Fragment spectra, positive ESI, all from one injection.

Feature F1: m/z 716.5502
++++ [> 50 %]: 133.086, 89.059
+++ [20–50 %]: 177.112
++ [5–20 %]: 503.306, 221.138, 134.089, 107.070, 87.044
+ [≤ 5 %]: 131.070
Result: C36H78NO12+; most likely C36H74O12 as [M+NH4]+. No structure assigned. Likely class: Organooxygen compounds. Retention 9.7 min.
Structure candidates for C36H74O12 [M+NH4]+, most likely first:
- CCCCCCCCCCCCCCOCCOCCOCCOCCOCCOCCOCCOCCOCCOCCOCCO (46%)
- other (54%)
Peak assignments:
- 87.044: C4H7O2+
- 89.059: C4H9O2+
- 107.070: C4H11O3+
- 131.070: C6H11O3+
- 177.112: C8H17O4+
- 221.138: C10H21O5+
- 503.306: C22H47O12+

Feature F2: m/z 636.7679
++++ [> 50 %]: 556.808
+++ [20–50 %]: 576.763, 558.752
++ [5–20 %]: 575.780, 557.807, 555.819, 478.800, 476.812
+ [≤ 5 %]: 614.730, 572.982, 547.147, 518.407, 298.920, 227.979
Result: Reads as inorganic or metal-containing ion. Retention 1.0 min.

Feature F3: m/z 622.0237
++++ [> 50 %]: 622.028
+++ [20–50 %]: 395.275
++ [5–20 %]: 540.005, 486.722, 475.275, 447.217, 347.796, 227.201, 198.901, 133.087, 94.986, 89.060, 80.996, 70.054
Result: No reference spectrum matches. No confident formula. Fragments with one fitting formula: 89.060 C4H9O2+. Retention 8.8 min.

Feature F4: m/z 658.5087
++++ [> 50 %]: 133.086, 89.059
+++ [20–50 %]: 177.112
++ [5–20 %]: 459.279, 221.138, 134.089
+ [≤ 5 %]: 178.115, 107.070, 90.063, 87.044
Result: C33H72NO11+; most likely C33H68O11 as [M+NH4]+. No structure assigned. Likely class: Organooxygen compounds. Retention 9.5 min.
Structure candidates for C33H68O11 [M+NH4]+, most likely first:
- C13-Alcohol-10-ethoxylate, CCCCCCCCCCCCCOCCOCCOCCOCCOCCOCCOCCOCCOCCOCCO (23%)
- CCCCCCCCCCCC(C)OCCOCCOCCOCCOCCOCCOCCOCCOCCOCCO (20%)
- CC(C)CCCCCCCCCCOCCOCCOCCOCCOCCOCCOCCOCCOCCOCCO (5%)
- other (52%)
Peak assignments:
- 87.044: C4H7O2+
- 89.059: C4H9O2+
- 107.070: C4H11O3+
- 177.112: C8H17O4+
- 221.138: C10H21O5+
- 459.279: C20H43O11+

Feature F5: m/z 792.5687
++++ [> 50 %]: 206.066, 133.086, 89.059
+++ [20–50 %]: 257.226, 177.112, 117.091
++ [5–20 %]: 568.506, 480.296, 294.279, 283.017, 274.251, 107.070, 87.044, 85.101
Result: Tentative composition C38H82NO15+. Retention 8.9 min.
Peak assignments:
- 85.101: C6H13+
- 87.044: C4H7O2+
- 89.059: C4H9O2+
- 107.070: C4H11O3+
- 117.091: C6H13O2+
- 177.112: C8H17O4+
- 206.066: C7H12NO6+
- 257.226: C19H29+
- 274.251: C19H32N+
- 294.279: C19H36NO+

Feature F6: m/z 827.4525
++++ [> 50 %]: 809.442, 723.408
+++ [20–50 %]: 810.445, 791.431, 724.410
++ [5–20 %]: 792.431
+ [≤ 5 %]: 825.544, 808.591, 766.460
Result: [M+Na]+ of C44H68O13; best candidate, uncertain: Okadaic acid, C=C1C(O)C2OC3(CCC(C=CC(C)C4CC(C)=CC5(OC(CC(C)(O)C(=O)O)CCC5O)O4)O3)CCC2OC1C(O)CC(C)C1OC2(CCCCO2)CCC1C. Likely class: Organooxygen compounds. Retention 8.7 min.
Structure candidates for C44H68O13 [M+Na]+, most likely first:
- Okadaic acid, C=C1C(O)C2OC3(CCC(C=CC(C)C4CC(C)=CC5(OC(CC(C)(O)C(=O)O)CCC5O)O4)O3)CCC2OC1C(O)CC(C)C1OC2(CCCCO2)CCC1C (56%)
- dinophysistoxin 2, C=C1C(O)C2OC3(CCC(C=CC(C)C4CC(C)=CC5(OC(CC(C)(O)C(=O)O)CCC5O)O4)O3)CCC2OC1C(O)CC(C)C1CCCC2(OCCCC2C)O1 (5%)
- other (39%)
Peak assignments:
- 809.442: C44H66NaO12+ (H2O lost)

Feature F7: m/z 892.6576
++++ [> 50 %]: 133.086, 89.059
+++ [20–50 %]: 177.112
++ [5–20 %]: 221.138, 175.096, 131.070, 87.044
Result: [M+NH4]+ of C44H90O16; a weak lead is CCCCCCCCCCCCCCOCCOCCOCCOCCOCCOCCOCCOCCOCCOCCOCCOCCOCCOCCOCCO or something close to it. Retention 9.6 min.
Structure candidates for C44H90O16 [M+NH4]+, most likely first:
- CCCCCCCCCCCCCCOCCOCCOCCOCCOCCOCCOCCOCCOCCOCCOCCOCCOCCOCCOCCO (33%)
- other (67%)
Peak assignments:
- 87.044: C4H7O2+
- 89.059: C4H9O2+
- 131.070: C6H11O3+
- 175.096: C8H15O4+
- 177.112: C8H17O4+
- 221.138: C10H21O5+

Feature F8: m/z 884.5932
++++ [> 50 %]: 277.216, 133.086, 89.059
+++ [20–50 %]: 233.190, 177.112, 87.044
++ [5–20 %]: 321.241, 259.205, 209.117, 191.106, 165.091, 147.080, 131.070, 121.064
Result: [M+NH4]+ of C44H82O16; best candidate, uncertain: CC(C)(C)CC(C)(C)c1ccc(OCCOCCOCCOCCOCCOCCOCCOCCOCCOCCOCCOCCOCCOCCOCCO)cc1. Retention 9.0 min.
Structure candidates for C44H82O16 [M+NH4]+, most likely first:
- CC(C)(C)CC(C)(C)c1ccc(OCCOCCOCCOCCOCCOCCOCCOCCOCCOCCOCCOCCOCCOCCOCCO)cc1 (55%)
- other (45%)
Peak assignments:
- 87.044: C4H7O2+
- 89.059: C4H9O2+
- 121.064: C8H9O+
- 131.070: C6H11O3+
- 147.080: C10H11O+
- 165.091: C10H13O2+
- 177.112: C8H17O4+
- 191.106: C12H15O2+
- 209.117: C12H17O3+
- 233.190: C16H25O+
- 259.205: C18H27O+
- 277.216: C18H29O2+
- 321.241: C20H33O3+

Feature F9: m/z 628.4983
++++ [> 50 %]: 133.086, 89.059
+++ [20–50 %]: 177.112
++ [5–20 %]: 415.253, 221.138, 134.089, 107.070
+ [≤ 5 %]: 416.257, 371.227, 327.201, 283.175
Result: C32H70NO10+; most likely C32H66O10 as [M+NH4]+. No structure assigned. Likely class: Organooxygen compounds. Retention 9.7 min.
Structure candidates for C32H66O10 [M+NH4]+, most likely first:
- CCCCCCCCCCCCCCOCCOCCOCCOCCOCCOCCOCCOCCOCCO (29%)
- CCCCCCCCCCCCC(C)OCCOCCOCCOCCOCCOCCOCCOCCOCCO (in silico) (4%)
- other (67%)
Peak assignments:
- 89.059: C4H9O2+
- 107.070: C4H11O3+
- 177.112: C8H17O4+
- 221.138: C10H21O5+
- 283.175: C12H27O7+
- 327.201: C14H31O8+
- 371.227: C16H35O9+
- 415.253: C18H39O10+

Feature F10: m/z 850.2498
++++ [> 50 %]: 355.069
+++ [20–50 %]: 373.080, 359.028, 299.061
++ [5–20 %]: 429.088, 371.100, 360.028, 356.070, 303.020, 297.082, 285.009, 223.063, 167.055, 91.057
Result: Reads as siloxane background ion. Retention 9.4 min.

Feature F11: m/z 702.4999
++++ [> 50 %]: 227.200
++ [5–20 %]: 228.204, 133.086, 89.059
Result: Likely CCCCCCCCCCCC(=O)OCCOCCOCCOCCOCCOCCOCCOCCOCCOCCOCCO or a close isomer (C34H68O13, [M+NH4]+). Likely class: Fatty Acyls. Retention 9.2 min.
Structure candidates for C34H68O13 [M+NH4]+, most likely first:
- CCCCCCCCCCCC(=O)OCCOCCOCCOCCOCCOCCOCCOCCOCCOCCOCCO (76%)
- other (24%)
Peak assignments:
- 89.059: C4H9O2+
- 227.200: C14H27O2+

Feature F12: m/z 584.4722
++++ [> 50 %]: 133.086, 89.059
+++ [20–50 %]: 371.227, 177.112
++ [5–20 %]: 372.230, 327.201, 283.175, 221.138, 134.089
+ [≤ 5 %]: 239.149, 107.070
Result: [M+NH4]+ of C30H62O9; a weak lead is CCCCCCCCCCCCCCOCCOCCOCCOCCOCCOCCOCCOCCO or something close to it. Likely class: Organooxygen compounds. Retention 9.7 min.
Structure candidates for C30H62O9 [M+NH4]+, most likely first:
- CCCCCCCCCCCCCCOCCOCCOCCOCCOCCOCCOCCOCCO (59%)
- other (41%)
Peak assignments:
- 89.059: C4H9O2+
- 107.070: C4H11O3+
- 177.112: C8H17O4+
- 221.138: C10H21O5+
- 239.149: C10H23O6+
- 283.175: C12H27O7+
- 327.201: C14H31O8+
- 371.227: C16H35O9+

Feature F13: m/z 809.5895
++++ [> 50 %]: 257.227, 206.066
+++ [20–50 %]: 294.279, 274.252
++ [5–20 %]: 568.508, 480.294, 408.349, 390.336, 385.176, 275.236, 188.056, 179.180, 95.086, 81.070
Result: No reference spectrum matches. No confident formula. Fragments with one fitting formula: 95.086 C7H11+, 81.070 C6H9+. Retention 8.7 min.

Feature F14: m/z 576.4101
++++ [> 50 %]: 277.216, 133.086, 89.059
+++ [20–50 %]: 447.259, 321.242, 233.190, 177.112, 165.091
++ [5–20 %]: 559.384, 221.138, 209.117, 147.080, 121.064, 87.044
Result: [M+NH4]+ of C30H54O9; best candidate, uncertain: Anapoe-X-114, CC(C)(C)CC(C)(C)c1ccc(OCCOCCOCCOCCOCCOCCOCCOCCO)cc1. Retention 9.1 min.
Structure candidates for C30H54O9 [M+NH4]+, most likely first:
- Anapoe-X-114, CC(C)(C)CC(C)(C)c1ccc(OCCOCCOCCOCCOCCOCCOCCOCCO)cc1 (53%)
- CCCCCCCCc1ccc(OCCOCCOCCOCCOCCOCCOCCOCCO)cc1 (11%)
- other (36%)
Peak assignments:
- 87.044: C4H7O2+
- 89.059: C4H9O2+
- 121.064: C8H9O+
- 147.080: C10H11O+
- 165.091: C10H13O2+
- 177.112: C8H17O4+
- 209.117: C12H17O3+
- 221.138: C10H21O5+
- 233.190: C16H25O+
- 277.216: C18H29O2+
- 447.259: C22H39O9+
- 559.384: C30H55O9+ (NH3 lost)

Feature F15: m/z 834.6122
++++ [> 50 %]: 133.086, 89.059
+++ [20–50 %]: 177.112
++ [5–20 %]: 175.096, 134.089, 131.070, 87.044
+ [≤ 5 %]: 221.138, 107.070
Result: [M+NH4]+ of C41H84O15; a weak lead is CCCCCCCCCCCCCOCCOCCOCCOCCOCCOCCOCCOCCOCCOCCOCCOCCOCCOCCO or something close to it. Likely class: Organooxygen compounds. Retention 9.4 min.
Structure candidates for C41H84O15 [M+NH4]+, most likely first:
- CCCCCCCCCCCCCOCCOCCOCCOCCOCCOCCOCCOCCOCCOCCOCCOCCOCCOCCO (37%)
- CC(C)CCCCCCCCCCOCCOCCOCCOCCOCCOCCOCCOCCOCCOCCOCCOCCOCCOCCO (5%)
- other (58%)
Peak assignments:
- 87.044: C4H7O2+
- 89.059: C4H9O2+
- 107.070: C4H11O3+
- 131.070: C6H11O3+
- 175.096: C8H15O4+
- 177.112: C8H17O4+
- 221.138: C10H21O5+

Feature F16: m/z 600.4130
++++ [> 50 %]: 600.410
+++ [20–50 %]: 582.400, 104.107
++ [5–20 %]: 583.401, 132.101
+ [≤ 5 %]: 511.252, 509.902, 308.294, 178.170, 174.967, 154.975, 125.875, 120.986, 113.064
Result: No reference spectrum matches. No confident formula. Precursor loses H2O to 582.400. Fragments with one fitting formula: 104.107 C5H14NO+. Retention 6.0 min.

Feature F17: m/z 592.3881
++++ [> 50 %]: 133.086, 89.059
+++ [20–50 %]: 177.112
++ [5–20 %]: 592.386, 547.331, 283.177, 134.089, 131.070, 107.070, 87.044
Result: C26H58NO13+; most likely C26H54O13 as [M+NH4]+. No structure assigned. Likely class: Organooxygen compounds. Retention 3.6 min.
Structure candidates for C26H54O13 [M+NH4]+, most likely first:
- CCOCCOCCOCCOCCOCCOCCOCCOCCOCCOCCOCCOCCO (43%)
- OCCOCCOCCOCCOCCOCCCCOCCOCCOCCOCCOCCOCCO (5%)
- other (52%)
Peak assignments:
- 87.044: C4H7O2+
- 89.059: C4H9O2+
- 107.070: C4H11O3+
- 131.070: C6H11O3+
- 177.112: C8H17O4+
- 547.331: C24H51O13+ (C2H7N lost)
- 592.386: precursor

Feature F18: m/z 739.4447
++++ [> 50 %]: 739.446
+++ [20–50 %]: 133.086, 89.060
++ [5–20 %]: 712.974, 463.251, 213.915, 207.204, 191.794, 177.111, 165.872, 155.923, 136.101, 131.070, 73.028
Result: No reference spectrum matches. No confident formula. Fragments with one fitting formula: 131.070 C6H11O3+, 89.060 C4H9O2+, 73.028 C3H5O2+. Retention 5.7 min.

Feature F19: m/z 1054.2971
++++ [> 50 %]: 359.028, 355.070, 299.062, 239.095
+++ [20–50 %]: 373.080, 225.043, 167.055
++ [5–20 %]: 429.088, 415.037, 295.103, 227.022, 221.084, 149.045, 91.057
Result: Reads as siloxane background ion. Retention 9.9 min.

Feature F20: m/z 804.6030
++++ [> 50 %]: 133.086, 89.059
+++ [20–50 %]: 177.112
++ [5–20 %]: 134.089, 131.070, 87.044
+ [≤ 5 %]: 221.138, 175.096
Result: Tentative composition C40H86NO14+. Likely class: Organooxygen compounds. Retention 9.6 min.
Structure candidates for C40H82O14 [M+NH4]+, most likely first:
- CCCCCCCCCCCCCCOCCOCCOCCOCCOCCOCCOCCOCCOCCOCCOCCOCCOCCO (42%)
- other (58%)
Peak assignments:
- 87.044: C4H7O2+
- 89.059: C4H9O2+
- 131.070: C6H11O3+
- 175.096: C8H15O4+
- 177.112: C8H17O4+
- 221.138: C10H21O5+

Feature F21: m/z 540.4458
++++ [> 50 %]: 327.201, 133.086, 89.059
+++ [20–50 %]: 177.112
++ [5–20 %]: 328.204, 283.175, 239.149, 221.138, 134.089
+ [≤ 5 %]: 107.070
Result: C28H62NO8+; most likely C28H58O8 as [M+NH4]+. No structure assigned. Likely class: Organooxygen compounds. Retention 9.7 min.
Structure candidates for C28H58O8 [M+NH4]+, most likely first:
- CCCCCCCCCCCCCCOCCOCCOCCOCCOCCOCCOCCO (51%)
- CCCCCCCCCCCCC(C)OCCOCCOCCOCCOCCOCCOCCO (in silico) (3%)
- other (46%)
Peak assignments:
- 107.070: C4H11O3+
- 239.149: C10H23O6+
- 283.175: C12H27O7+
- 327.201: C14H31O8+

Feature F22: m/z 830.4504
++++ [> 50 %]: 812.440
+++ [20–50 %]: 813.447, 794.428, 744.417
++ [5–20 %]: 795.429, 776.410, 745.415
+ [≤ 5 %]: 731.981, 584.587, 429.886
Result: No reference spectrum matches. No confident formula. Precursor loses H2O to 812.440, 2 H2O to 794.428. Retention 3.2 min.

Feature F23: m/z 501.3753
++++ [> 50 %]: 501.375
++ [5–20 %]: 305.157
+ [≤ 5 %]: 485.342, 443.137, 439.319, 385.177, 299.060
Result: Tentative composition C26H54NaO7+. Retention 9.7 min.
Structure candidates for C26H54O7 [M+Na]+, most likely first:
- 3,6,9,12,15,18-Hexaoxadotriacontan-1-ol, CCCCCCCCCCCCCCOCCOCCOCCOCCOCCOCCO (46%)
- other (54%)
Peak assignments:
- 305.157: C12H26NaO7+
- 485.342: C25H50NaO7+ (CH4 lost)
- 501.375: precursor

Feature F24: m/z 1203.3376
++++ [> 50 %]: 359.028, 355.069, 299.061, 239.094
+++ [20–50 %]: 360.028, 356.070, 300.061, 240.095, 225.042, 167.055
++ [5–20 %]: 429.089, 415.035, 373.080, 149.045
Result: Reads as siloxane background ion. Retention 10.0 min.

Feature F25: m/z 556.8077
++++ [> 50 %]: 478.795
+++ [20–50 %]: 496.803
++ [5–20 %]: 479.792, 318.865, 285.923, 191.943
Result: Reads as inorganic or metal-containing ion. Retention 1.0 min.

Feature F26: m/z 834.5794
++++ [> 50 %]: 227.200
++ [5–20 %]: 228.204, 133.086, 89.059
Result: Likely CCCCCCCCCCCC(=O)OCCOCCOCCOCCOCCOCCOCCOCCOCCOCCOCCOCCOCCOCCO or a close isomer (C40H80O16, [M+NH4]+). Likely class: Fatty Acyls. Retention 9.1 min.
Structure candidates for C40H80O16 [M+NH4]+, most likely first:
- CCCCCCCCCCCC(=O)OCCOCCOCCOCCOCCOCCOCCOCCOCCOCCOCCOCCOCCOCCO (76%)
- other (24%)
Peak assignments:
- 89.059: C4H9O2+
- 227.200: C14H27O2+

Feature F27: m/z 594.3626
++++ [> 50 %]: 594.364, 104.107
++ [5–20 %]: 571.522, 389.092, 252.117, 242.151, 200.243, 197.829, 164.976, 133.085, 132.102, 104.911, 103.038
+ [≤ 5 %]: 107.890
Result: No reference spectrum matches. No confident formula. Fragments with one fitting formula: 132.102 C6H14NO2+, 104.107 C5H14NO+. Retention 6.0 min.

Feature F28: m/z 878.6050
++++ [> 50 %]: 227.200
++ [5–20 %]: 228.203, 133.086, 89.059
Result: Likely CCCCCCCCCCCC(=O)OCCOCCOCCOCCOCCOCCOCCOCCOCCOCCOCCOCCOCCOCCOCCO or a close isomer (C42H84O17, [M+NH4]+). Likely class: Fatty Acyls. Retention 9.1 min.
Structure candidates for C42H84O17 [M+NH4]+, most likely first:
- CCCCCCCCCCCC(=O)OCCOCCOCCOCCOCCOCCOCCOCCOCCOCCOCCOCCOCCOCCOCCO (76%)
- other (24%)
Peak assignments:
- 89.059: C4H9O2+
- 227.200: C14H27O2+

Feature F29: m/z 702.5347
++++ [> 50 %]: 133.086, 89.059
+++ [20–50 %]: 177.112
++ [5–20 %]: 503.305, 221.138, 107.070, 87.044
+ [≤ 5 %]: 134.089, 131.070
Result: Tentative composition C35H76NO12+. Retention 9.5 min.
Structure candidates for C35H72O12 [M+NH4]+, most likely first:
- CCCCCCCCCCCCCOCCOCCOCCOCCOCCOCCOCCOCCOCCOCCOCCO (41%)
- other (59%)
Peak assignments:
- 87.044: C4H7O2+
- 89.059: C4H9O2+
- 107.070: C4H11O3+
- 131.070: C6H11O3+
- 177.112: C8H17O4+
- 221.138: C10H21O5+
- 503.305: C22H47O12+

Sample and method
Mass spectrometer: LTQ Orbitrap Elite
Study design: Non-targeted LC-MS/MS of the exometabolome of an Ostreopsis dinoflagellate culture. Supernatant was extracted on PPL cartridges at pH 2 and pH 8 and compared with blanks and a palytoxin standard.
Preparation in this study: Culture supernatant extracted by solid phase extraction on PPL at pH 2 or pH 8, eluted with methanol; LC-MS/MS on LTQ Orbitrap Elite, HCD 25 fragmentation in some runs.
Run details: material: palytoxin standard; method: HCD 25 fragmentation; run type: standard
Title: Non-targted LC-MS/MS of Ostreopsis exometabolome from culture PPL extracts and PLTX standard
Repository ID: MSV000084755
